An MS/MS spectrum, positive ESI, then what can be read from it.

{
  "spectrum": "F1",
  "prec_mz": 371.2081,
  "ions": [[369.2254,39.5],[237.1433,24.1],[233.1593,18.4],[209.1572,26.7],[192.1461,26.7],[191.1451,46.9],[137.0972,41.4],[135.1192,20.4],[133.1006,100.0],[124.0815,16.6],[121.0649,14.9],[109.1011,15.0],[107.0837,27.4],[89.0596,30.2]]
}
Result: Composition C19H31O7+; not identified further. tR 175 s.

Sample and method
Organism: Homo sapiens
Acquired on: maXis
This injection: recent antibiotic use: <6 months; material: stool; extract: ethanol extraction
Title: CMI - UVA Fecal Metabolomics 10.11.2018
